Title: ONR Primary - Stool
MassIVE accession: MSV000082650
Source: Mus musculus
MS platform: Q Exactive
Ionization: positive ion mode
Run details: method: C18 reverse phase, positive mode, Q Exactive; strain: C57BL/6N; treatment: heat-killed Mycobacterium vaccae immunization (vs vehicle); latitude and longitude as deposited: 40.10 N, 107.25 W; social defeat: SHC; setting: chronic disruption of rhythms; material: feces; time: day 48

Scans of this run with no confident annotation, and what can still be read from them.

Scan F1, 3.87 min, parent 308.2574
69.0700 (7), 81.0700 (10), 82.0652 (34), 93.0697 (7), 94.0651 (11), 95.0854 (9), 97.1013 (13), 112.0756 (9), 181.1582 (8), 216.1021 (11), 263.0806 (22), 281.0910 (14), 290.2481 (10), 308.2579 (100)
The ion is C19H34NO2+. A better scan would help confirm this.
Assigned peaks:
308.2579 = C19H34NO2+ (precursor)
290.2481 = C19H32NO+ (loss of H2O)
181.1582 = C12H21O+
112.0756 = C6H10NO+
97.1013 = C7H13+
95.0854 = C7H11+
94.0651 = C6H8N+
93.0697 = C7H9+
82.0652 = C5H8N+
81.0700 = C6H9+
69.0700 = C5H9+
Chance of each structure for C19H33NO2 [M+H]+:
CCC=C(C)C(O)CC(C)C=C1CN2CCCC2C(C)(O)C1 (0.13)
3-methyl-4-tridecyl-1H-pyrrole-2-carboxylic acid, CCCCCCCCCCCCCc1c[nH]c(C(=O)O)c1C (0.07)
COC(C(C)C(C)C(O)C1=CCC(C)C=C1)C1CCCN1C (0.06)
something else (0.74)

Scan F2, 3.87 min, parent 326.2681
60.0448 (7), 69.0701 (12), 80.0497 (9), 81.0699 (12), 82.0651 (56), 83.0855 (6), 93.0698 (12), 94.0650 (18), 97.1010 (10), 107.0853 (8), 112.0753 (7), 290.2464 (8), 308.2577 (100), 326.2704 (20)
A weak lead: SPB 19:3;O3, C19H35NO3, [M+H]+.
Assigned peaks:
326.2704 = C19H36NO3+ (precursor)
308.2577 = C19H34NO2+ (loss of H2O)
290.2464 = C19H32NO+ (loss of 2 H2O)
112.0753 = C6H10NO+
107.0853 = C8H11+
97.1010 = C7H13+
94.0650 = C6H8N+
93.0698 = C7H9+
83.0855 = C6H11+
82.0651 = C5H8N+
81.0699 = C6H9+
80.0497 = C5H6N+
69.0701 = C5H9+
60.0448 = C2H6NO+

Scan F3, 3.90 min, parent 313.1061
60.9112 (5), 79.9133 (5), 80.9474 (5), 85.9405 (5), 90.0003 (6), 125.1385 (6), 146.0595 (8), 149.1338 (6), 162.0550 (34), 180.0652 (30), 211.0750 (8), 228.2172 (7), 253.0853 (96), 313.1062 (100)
The ion is C18H17O5+. A better scan would help confirm this.
Assigned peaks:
313.1062 = C18H17O5+ (precursor)
253.0853 = C16H13O3+ (loss of C2H4O2)
211.0750 = C14H11O2+

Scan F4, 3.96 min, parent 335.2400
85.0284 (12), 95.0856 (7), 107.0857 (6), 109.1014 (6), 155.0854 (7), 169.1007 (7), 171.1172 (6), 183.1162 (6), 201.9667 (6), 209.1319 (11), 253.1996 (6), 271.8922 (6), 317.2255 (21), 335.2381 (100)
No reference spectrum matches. No formula scored well. Fragments with one fitting formula: 109.1014 C8H13+, 107.0857 C8H11+, 95.0856 C7H11+, 85.0284 C4H5O2+.

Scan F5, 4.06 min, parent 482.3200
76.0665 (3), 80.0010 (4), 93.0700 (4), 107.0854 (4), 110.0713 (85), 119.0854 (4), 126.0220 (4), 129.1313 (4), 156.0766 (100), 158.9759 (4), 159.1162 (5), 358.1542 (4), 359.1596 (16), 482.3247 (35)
Tentative composition C25H44N3O6+. A better scan would help confirm this.
Assigned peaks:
482.3247 = C25H44N3O6+ (precursor)
159.1162 = C12H15+
156.0766 = C6H10N3O2+
110.0713 = C5H8N3+
107.0854 = C8H11+

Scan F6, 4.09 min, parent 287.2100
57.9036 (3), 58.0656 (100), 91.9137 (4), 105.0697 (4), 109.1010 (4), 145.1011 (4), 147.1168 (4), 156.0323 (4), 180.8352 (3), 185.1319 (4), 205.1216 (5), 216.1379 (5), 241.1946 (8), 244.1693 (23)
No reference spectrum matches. Formula candidates: C18H27N2O+, score 0.50. Fragments with one fitting formula: 58.0656 C3H8N+.

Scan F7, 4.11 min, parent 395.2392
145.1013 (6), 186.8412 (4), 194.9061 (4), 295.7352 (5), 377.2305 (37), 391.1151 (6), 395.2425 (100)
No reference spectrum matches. Formula candidates: C20H36NaO6+, score 0.44. Fragments with one fitting formula: 145.1013 C11H13+.

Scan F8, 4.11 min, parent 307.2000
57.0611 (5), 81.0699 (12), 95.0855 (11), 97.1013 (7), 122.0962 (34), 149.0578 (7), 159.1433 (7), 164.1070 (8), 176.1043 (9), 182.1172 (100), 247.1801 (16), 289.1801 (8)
Likely formula C17H26N2O3 ([M+H]+, ion C17H27N2O3+). A better scan would help confirm this.
Assigned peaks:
247.1801 = C15H23N2O+ (loss of C2H4O2)
182.1172 = C10H16NO2+
164.1070 = C10H14NO+
122.0962 = C8H12N+
97.1013 = C7H13+
95.0855 = C7H11+
81.0699 = C6H9+

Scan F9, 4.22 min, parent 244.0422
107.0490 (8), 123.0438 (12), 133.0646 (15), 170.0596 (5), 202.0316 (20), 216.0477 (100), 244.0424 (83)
Tentative composition C13H10NO2S+.
Assigned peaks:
244.0424 = C13H10NO2S+ (precursor)
216.0477 = C12H10NOS+ (loss of CO)
202.0316 = C11H8NOS+ (loss of C2H2O)
170.0596 = C11H8NO+ (loss of C2H2OS)
123.0438 = C7H7O2+
107.0490 = C7H7O+

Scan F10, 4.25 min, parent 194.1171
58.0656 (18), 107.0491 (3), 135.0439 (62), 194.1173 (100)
Tentatively (4-carboxyphenyl)methyl-trimethylazanium, C[N+](C)(C)Cc1ccc(C(=O)O)cc1 (C11H16NO2, [M]+).
Assigned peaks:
194.1173 = C11H16NO2+ (precursor)
135.0439 = C8H7O2+ (loss of C3H9N)
107.0491 = C7H7O+ (loss of C4H9NO)
58.0656 = C3H8N+
Chance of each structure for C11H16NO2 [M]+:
(4-carboxyphenyl)methyl-trimethylazanium, C[N+](C)(C)Cc1ccc(C(=O)O)cc1 (0.58)
(3-carboxyphenyl)methyl-trimethylazanium, C[N+](C)(C)Cc1cccc(C(=O)O)c1 (0.06)
something else (0.36)

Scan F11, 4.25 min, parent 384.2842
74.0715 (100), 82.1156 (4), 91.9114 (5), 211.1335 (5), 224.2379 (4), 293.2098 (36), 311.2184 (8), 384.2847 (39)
Tentative composition C20H38N3O4+. A better scan would help confirm this.
Assigned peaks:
384.2847 = C20H38N3O4+ (precursor)
211.1335 = C12H19O3+

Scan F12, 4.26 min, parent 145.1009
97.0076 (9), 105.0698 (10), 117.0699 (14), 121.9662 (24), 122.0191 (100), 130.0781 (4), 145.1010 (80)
The ion is C11H13+.

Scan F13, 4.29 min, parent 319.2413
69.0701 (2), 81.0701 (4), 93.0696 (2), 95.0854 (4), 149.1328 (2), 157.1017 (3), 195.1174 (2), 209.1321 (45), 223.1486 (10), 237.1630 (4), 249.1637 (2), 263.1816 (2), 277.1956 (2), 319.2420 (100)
Tentative composition C24H31+.
Assigned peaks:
319.2420 = C24H31+ (precursor)
277.1956 = C21H25+ (loss of C3H6)
249.1637 = C19H21+ (loss of C5H10)
237.1630 = C18H21+ (loss of C6H10)
223.1486 = C17H19+ (loss of C7H12)
209.1321 = C16H17+
195.1174 = C15H15+
157.1017 = C12H13+
149.1328 = C11H17+
95.0854 = C7H11+
93.0696 = C7H9+
81.0701 = C6H9+
69.0701 = C5H9+

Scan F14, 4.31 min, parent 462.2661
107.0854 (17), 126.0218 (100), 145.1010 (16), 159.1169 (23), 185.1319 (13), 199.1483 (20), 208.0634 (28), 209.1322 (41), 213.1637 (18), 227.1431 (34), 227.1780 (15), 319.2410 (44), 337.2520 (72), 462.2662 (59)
Tentative composition C26H40NO4S+.
Assigned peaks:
462.2662 = C26H40NO4S+ (precursor)
337.2520 = C24H33O+
319.2410 = C24H31+
227.1431 = C16H19O+
213.1637 = C16H21+
209.1322 = C16H17+
208.0634 = C7H14NO4S+
199.1483 = C15H19+
185.1319 = C14H17+
159.1169 = C12H15+
145.1010 = C11H13+
126.0218 = C2H8NO3S+
107.0854 = C8H11+

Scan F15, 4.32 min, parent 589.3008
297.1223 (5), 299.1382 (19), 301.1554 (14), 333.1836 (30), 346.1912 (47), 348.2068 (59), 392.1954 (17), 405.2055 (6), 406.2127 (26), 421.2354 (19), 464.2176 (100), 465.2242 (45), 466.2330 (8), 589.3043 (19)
Likely formula C33H40N4O6 ([M+H]+, ion C33H41N4O6+). Likely class: Tetrapyrroles and derivatives.
Assigned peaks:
589.3043 = C33H41N4O6+ (precursor)
466.2330 = C26H32N3O5+
465.2242 = C26H31N3O5+•
464.2176 = C26H30N3O5+
406.2127 = C24H28N3O3+
405.2055 = C26H29O4+
392.1954 = C23H26N3O3+
348.2068 = C22H26N3O+
346.1912 = C22H24N3O+
301.1554 = C17H21N2O3+
299.1382 = C17H19N2O3+
297.1223 = C17H17N2O3+
Chance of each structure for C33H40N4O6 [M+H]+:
CC=C1C(=CC2=NC(=Cc3[nH]c(CC4NC(=O)C(CC)=C4C)c(C)c3CCC(=O)O)C(CCC(=O)O)=C2C)NC(=O)C1C (in silico) (0.10)
something else (0.90)
